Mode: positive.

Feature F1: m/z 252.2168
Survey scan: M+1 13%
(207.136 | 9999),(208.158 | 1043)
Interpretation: Reads as siloxane background ion. This scan alone may not settle the call. Confidence 0.93. RT = 10.9 min Collision energy 35.

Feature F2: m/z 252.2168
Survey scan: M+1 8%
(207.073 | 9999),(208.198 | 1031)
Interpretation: Reads as siloxane background ion. This scan alone may not settle the call. Confidence 0.93. RT = 14.0 min Collision energy 35.

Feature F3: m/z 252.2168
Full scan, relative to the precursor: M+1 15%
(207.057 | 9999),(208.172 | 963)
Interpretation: Reads as siloxane background ion. This scan alone may not settle the call. Confidence 0.93. RT = 10.8 min Collision energy 35.

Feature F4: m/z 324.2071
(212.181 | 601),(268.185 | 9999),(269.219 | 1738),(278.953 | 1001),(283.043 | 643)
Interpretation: Tentative composition C20H26N3O+. Some main peaks are unassigned, so the spectrum may be mixed. RT = 10.3 min Collision energy 35.

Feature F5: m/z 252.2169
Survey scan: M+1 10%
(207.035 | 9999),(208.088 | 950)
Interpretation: Reads as siloxane background ion. Confidence 0.95. RT = 10.9 min Collision energy 35.

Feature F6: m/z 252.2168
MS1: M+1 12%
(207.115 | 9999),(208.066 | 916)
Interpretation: Reads as siloxane background ion. This scan alone may not settle the call. Confidence 0.93. RT = 10.9 min Collision energy 35.

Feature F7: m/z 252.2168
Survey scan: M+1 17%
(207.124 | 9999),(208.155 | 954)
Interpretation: Reads as siloxane background ion. This scan alone may not settle the call. Confidence 0.93. RT = 11.0 min Collision energy 35.

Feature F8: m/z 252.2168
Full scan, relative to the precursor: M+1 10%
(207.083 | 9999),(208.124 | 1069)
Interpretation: Reads as siloxane background ion. This scan alone may not settle the call. Confidence 0.93. RT = 11.0 min Collision energy 35.

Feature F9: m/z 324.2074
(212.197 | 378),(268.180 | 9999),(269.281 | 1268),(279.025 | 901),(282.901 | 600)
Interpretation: Tentative composition C20H26N3O+. Confidence 0.66. RT = 9.2 min Collision energy 35.

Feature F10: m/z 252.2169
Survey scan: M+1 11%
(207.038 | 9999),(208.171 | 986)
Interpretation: Reads as siloxane background ion. This scan alone may not settle the call. Confidence 0.93. RT = 14.0 min Collision energy 35.

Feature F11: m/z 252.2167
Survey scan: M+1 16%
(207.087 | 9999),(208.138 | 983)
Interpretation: Reads as siloxane background ion. This scan alone may not settle the call. Confidence 0.93. RT = 10.8 min Collision energy 35.

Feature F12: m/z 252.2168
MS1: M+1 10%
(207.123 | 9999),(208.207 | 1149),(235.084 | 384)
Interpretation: Reads as siloxane background ion. This scan alone may not settle the call. Confidence 0.93. RT = 14.2 min Collision energy 35.

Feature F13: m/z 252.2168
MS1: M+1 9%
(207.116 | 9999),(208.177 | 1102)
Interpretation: Reads as siloxane background ion. This scan alone may not settle the call. Confidence 0.93. RT = 10.8 min Collision energy 35.

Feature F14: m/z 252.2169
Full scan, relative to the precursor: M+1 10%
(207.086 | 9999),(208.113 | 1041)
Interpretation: Reads as siloxane background ion. This scan alone may not settle the call. Confidence 0.93. RT = 10.7 min Collision energy 35.

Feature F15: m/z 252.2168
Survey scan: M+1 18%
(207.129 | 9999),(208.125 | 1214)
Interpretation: Reads as siloxane background ion. This scan alone may not settle the call. Confidence 0.93. RT = 10.8 min Collision energy 35.

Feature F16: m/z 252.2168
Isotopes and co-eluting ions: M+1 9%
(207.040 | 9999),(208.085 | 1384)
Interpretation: Reads as siloxane background ion. Confidence 0.95. RT = 14.1 min Collision energy 35.

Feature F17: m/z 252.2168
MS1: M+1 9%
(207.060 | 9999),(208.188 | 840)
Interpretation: Reads as siloxane background ion. This scan alone may not settle the call. Confidence 0.93. RT = 14.2 min Collision energy 35.

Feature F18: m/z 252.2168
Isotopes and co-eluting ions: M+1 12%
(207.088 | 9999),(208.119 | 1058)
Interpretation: Reads as siloxane background ion. This scan alone may not settle the call. Confidence 0.93. RT = 11.0 min Collision energy 35.

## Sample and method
MS platform: LTQ-FT (Thermo Fisher Scientific)
This injection: blank injection
Dataset: Lotus japonicus flower metabolite analysis
Accession: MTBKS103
